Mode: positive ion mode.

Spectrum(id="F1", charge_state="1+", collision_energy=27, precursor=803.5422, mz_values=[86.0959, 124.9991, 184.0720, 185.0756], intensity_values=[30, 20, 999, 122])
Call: The ion is C46H77NO8P+. Likely class: Glycerophospholipids. The selected precursor is its M+1 isotope peak. (p = 0.93). Retention time: 545 s.

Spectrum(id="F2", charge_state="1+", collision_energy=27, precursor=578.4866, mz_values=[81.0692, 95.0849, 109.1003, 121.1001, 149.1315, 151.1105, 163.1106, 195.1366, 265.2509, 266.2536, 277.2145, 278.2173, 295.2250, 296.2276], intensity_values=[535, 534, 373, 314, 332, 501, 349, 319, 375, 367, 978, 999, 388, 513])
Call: Tentative composition C36H65O5+. The selected precursor is its M+1 isotope peak. (p = 0.78). Retention time: 545 s.

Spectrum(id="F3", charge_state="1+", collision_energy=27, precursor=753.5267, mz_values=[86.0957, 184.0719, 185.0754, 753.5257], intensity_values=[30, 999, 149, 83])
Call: Lipid PC 34:5 (C42H74NO8P, [M+H]+); chains and positions are not fixed. The selected precursor is its M+1 isotope peak. (p = 0.90). Retention time: 545 s.

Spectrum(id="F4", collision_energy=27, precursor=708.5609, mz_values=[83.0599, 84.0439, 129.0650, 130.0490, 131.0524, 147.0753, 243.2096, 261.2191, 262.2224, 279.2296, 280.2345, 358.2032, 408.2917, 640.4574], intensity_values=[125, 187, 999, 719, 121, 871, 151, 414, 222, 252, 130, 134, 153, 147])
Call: By mass alone: 147.0753 C5H11N2O3+, 130.0490 C5H8NO3+, 129.0650 C5H9N2O2+, 84.0439 C4H6NO+, 83.0599 C4H7N2+. Retention time: 546 s.

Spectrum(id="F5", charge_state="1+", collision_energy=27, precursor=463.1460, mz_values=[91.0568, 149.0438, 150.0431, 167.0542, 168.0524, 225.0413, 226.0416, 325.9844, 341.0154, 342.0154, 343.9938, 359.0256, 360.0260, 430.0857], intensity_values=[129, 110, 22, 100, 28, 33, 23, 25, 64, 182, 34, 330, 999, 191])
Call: Reads as siloxane background ion. A better scan would help confirm this. (p = 0.93). Retention time: 546 s.

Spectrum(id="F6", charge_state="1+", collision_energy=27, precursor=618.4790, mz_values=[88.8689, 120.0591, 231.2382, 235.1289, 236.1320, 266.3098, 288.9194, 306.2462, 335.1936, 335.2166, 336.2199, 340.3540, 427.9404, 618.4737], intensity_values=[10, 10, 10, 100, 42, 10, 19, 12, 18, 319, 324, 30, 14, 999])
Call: C36H66NaO6+; most likely C36H66O6 as [M+Na]+. No structure assigned. Likely class: Fatty Acyls. The selected precursor is its M+1 isotope peak. (p = 0.84). Retention time: 546 s.

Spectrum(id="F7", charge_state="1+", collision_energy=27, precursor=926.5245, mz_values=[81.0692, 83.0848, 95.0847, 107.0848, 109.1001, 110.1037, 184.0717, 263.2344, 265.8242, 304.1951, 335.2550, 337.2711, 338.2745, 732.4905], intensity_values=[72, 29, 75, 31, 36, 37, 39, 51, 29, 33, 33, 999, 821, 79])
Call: Tentatively DLCL 36:4, CCCCCC=CC=CCCCCCCCCC(=O)OCC(O)COP(=O)(O)OCC(O)COP(=O)(O)OCC(O)COC(=O)CCCCCCCCC=CC=CCCCCC or a related isomer (C45H82O15P2, [M+H]+). The selected precursor is its M+1 isotope peak. (p = 0.69). Retention time: 547 s.

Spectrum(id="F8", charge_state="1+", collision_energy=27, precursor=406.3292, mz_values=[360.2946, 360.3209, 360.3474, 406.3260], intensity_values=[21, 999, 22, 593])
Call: The ion is C23H45NNaO3+. A better scan would help confirm this. (p = 0.90). Retention time: 548 s.
Peak assignments: 406.3260 = C23H45NNaO3+ (precursor); 360.3209 = C22H43NNaO+ (CH2O2 lost)
Candidates for C23H45NO3 [M+Na]+, with the chance of each: Serinolamide A, CCCCCCCCCCCCCC=CCCC(=O)N(C)C(CO)COC 0.18; 11-(dodecanoylamino)undecanoic acid, CCCCCCCCCCCC(=O)NCCCCCCCCCCC(=O)O 0.03; other 0.79

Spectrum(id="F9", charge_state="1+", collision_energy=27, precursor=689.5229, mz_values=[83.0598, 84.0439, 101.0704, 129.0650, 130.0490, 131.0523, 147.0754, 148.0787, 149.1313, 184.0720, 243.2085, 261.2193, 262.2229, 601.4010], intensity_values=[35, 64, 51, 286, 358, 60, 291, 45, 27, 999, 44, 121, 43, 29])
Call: C37H74N2O7P+; most likely C37H70NO7P as [M+NH4]+. No structure assigned. A better scan would help confirm this. (p = 0.70) The spectrum may be mixed. Retention time: 548 s.
Peak assignments: 261.2193 = C18H29O+; 243.2085 = C18H27+; 184.0720 = C5H15NO4P+; 147.0754 = C5H11N2O3+; 130.0490 = C5H8NO3+; 129.0650 = C5H9N2O2+; 101.0704 = C4H9N2O+; 84.0439 = C4H6NO+

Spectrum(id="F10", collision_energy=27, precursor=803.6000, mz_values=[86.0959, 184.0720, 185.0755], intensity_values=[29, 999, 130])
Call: Probably PC 36:2;O, C44H84NO9P, as [M+H]+. The selected precursor is its M+1 isotope peak. (p = 0.87) The spectrum may be mixed. Retention time: 550 s.

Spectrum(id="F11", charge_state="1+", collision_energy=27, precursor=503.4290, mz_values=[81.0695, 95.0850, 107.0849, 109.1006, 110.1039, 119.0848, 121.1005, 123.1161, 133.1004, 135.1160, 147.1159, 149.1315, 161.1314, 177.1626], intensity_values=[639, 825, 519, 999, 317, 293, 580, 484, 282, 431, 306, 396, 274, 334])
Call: C32H56NO3+; most likely C32H52O3 as [M+NH4]+. No structure assigned. The selected precursor is its M+1 isotope peak. (p = 0.88). Retention time: 552 s.

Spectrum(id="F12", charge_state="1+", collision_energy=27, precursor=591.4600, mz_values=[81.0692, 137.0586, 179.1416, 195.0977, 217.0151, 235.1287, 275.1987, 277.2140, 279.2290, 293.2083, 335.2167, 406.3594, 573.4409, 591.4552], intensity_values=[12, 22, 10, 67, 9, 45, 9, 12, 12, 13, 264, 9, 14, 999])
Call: C34H64NaO6+; most likely C34H64O6 as [M+Na]+. No structure assigned. Likely class: Fatty Acyls. This ion alone may not settle the call. (p = 0.85). Retention time: 552 s.
Peak assignments: 591.4552 = C34H64NaO6+ (precursor); 335.2167 = C18H32NaO4+; 293.2083 = C18H29O3+; 277.2140 = C18H29O2+; 235.1287 = C12H20NaO3+; 195.0977 = C9H16NaO3+; 137.0586 = C8H9O2+; 81.0692 = C6H9+

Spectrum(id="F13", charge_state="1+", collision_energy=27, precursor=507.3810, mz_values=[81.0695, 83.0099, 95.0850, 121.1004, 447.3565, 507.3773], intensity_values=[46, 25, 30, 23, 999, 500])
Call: C32H52NaO3+; most likely C32H52O3 as [M+Na]+. No structure assigned. (p = 0.82). Retention time: 552 s.
Peak assignments: 507.3773 = C32H52NaO3+ (precursor); 447.3565 = C30H48NaO+ (C2H4O2 lost); 81.0695 = C6H9+

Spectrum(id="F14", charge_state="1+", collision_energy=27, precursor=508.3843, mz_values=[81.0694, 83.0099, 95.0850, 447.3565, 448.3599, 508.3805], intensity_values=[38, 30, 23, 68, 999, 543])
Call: The ion is C32H52NaO3+. The selected precursor is its M+1 isotope peak. Retention time: 553 s.

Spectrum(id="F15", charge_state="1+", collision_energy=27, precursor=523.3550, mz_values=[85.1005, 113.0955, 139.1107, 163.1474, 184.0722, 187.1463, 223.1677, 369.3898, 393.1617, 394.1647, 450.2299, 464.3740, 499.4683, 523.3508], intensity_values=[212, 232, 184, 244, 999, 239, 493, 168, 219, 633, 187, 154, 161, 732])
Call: By mass alone: 163.1474 C12H19+, 139.1107 C9H15O+, 113.0955 C7H13O+, 85.1005 C6H13+. Retention time: 554 s.

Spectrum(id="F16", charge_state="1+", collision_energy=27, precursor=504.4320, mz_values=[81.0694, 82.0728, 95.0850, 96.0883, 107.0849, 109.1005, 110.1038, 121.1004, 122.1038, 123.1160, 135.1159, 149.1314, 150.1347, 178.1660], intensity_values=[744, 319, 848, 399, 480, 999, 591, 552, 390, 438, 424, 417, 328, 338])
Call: C32H56NO3+; most likely C32H52O3 as [M+NH4]+. No structure assigned. The selected precursor is its M+2 isotope peak. (p = 0.79). Retention time: 554 s.

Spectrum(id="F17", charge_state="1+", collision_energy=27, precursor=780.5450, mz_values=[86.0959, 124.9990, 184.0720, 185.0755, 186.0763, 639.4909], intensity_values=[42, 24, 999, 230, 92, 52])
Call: Probably PC 36:6, C44H76NO8P, as [M+H]+. The selected precursor is its M+2 isotope peak. (p = 0.85). Retention time: 554 s.

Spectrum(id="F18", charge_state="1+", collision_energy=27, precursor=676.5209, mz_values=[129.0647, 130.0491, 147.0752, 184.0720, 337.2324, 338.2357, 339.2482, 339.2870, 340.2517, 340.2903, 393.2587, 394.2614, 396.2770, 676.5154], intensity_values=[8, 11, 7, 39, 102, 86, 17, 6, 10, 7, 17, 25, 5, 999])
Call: By mass alone: 147.0752 C5H11N2O3+, 130.0491 C5H8NO3+, 129.0647 C5H9N2O2+. Retention time: 555 s.

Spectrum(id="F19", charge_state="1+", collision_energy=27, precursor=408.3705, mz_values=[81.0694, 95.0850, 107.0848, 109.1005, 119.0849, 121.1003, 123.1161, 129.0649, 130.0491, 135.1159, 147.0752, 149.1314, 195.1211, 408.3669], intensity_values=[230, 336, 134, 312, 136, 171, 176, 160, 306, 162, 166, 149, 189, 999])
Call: The ion is C30H47+. The selected precursor is its M+1 isotope peak. (p = 0.95). Retention time: 556 s.

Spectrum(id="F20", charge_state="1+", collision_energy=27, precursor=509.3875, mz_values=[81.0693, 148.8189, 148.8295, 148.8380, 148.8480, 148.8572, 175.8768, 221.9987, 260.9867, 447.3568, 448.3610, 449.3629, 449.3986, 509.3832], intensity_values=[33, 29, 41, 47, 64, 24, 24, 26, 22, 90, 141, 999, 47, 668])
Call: Tentative composition C32H52NaO3+. The selected precursor is its M+2 isotope peak. Retention time: 556 s.

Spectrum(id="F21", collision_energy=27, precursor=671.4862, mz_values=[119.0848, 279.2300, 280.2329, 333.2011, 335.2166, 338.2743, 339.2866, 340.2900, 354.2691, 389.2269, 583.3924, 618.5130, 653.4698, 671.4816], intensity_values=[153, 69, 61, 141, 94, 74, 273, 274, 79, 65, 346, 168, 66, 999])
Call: Tentative composition C39H68NaO7+. Retention time: 557 s.
Peak assignments: 671.4816 = C39H68NaO7+ (precursor); 653.4698 = C39H66NaO6+ (H2O lost); 583.3924 = C34H56NaO6+ (C5H12O lost); 389.2269 = C21H34NaO5+; 339.2866 = C21H39O3+; 335.2166 = C18H32NaO4+; 333.2011 = C18H30NaO4+; 279.2300 = C18H31O2+; 119.0848 = C9H11+

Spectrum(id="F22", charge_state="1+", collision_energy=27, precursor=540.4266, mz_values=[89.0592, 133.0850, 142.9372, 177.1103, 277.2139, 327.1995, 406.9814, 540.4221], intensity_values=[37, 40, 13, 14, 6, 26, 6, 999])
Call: Tentative composition C31H58NO6+. A better scan would help confirm this. (p = 0.84). Retention time: 557 s.
Peak assignments: 540.4221 = C31H58NO6+ (precursor); 277.2139 = C18H29O2+

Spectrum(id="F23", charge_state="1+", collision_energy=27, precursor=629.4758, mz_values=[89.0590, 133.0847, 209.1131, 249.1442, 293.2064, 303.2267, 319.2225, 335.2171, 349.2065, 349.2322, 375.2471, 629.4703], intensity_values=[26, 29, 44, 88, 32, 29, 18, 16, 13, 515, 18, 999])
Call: C37H66NaO6+; most likely C37H66O6 as [M+Na]+. No structure assigned. This ion alone may not settle the call. (p = 0.76). Retention time: 558 s.
Peak assignments: 629.4703 = C37H66NaO6+ (precursor); 349.2322 = C19H34NaO4+; 303.2267 = C18H32NaO2+; 293.2064 = C16H30NaO3+; 249.1442 = C13H22NaO3+; 209.1131 = C10H18NaO3+

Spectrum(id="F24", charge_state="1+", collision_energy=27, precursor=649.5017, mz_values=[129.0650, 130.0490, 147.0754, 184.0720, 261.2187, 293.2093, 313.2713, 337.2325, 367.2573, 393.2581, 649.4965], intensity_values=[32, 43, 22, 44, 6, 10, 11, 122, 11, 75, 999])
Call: By mass alone: 147.0754 C5H11N2O3+, 130.0490 C5H8NO3+, 129.0650 C5H9N2O2+. Retention time: 559 s.

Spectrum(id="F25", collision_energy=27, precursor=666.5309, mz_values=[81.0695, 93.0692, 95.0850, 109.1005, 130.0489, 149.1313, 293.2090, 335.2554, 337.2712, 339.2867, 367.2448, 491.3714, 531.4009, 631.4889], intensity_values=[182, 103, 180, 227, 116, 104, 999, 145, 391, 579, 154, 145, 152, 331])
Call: C39H72NO7+; most likely C39H68O7 as [M+NH4]+. No structure assigned. (p = 0.79). Retention time: 559 s.
Peak assignments: 631.4889 = C39H67O6+ (H2O + NH3 lost); 491.3714 = C30H51O5+ (C9H21NO2 lost); 367.2448 = C21H35O5+; 339.2867 = C21H39O3+; 337.2712 = C21H37O3+; 335.2554 = C21H35O3+; 293.2090 = C18H29O3+; 149.1313 = C11H17+; 109.1005 = C8H13+; 95.0850 = C7H11+; 93.0692 = C7H9+; 81.0695 = C6H9+

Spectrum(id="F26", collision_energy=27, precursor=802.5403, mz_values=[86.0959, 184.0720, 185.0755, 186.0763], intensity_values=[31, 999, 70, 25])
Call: Tentative composition C44H78NNaO8P+. (p = 0.87) The spectrum may be mixed. Retention time: 559 s.

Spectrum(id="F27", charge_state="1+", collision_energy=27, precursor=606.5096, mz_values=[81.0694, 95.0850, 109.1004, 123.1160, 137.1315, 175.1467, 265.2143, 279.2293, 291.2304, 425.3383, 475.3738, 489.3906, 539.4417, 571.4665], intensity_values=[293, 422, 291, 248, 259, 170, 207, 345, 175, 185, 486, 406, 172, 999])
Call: Tentative composition C37H68NO5+. This ion alone may not settle the call. (p = 0.79). Retention time: 560 s.
Peak assignments: 571.4665 = C37H63O4+ (H2O + NH3 lost); 539.4417 = C36H59O3+ (CH9NO2 lost); 489.3906 = C31H53O4+ (C6H15NO lost); 475.3738 = C30H51O4+ (C7H17NO lost); 291.2304 = C19H31O2+; 279.2293 = C18H31O2+; 265.2143 = C17H29O2+; 175.1467 = C13H19+; 137.1315 = C10H17+; 123.1160 = C9H15+; 109.1004 = C8H13+; 95.0850 = C7H11+; 81.0694 = C6H9+

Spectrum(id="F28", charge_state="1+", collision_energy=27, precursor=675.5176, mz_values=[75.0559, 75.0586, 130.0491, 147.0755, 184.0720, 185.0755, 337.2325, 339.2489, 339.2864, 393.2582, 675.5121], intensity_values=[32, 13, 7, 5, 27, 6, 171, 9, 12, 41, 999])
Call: Tentative composition C39H72NaO7+. (p = 0.53). Retention time: 562 s.
Peak assignments: 675.5121 = C39H72NaO7+ (precursor); 393.2582 = C21H38NaO5+; 339.2864 = C21H39O3+; 339.2489 = C18H36NaO4+; 337.2325 = C18H34NaO4+; 184.0720 = C9H12O4+•

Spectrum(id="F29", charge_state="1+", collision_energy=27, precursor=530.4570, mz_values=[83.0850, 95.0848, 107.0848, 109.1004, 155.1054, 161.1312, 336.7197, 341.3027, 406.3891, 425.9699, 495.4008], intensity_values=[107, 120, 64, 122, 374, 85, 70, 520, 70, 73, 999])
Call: By mass alone: 161.1312 C12H17+, 155.1054 C9H15O2+, 109.1004 C8H13+, 107.0848 C8H11+, 95.0848 C7H11+, 83.0850 C6H11+. Retention time: 563 s.

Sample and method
Source: Helicoverpa armigera
Mass spectrometer: Thermo Fusion Tribrid Orbitrap
Medium: artificial diet
Method: positive mode
Time: late response (48 h)
Treatment: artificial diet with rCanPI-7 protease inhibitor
Material: whole larvae
Run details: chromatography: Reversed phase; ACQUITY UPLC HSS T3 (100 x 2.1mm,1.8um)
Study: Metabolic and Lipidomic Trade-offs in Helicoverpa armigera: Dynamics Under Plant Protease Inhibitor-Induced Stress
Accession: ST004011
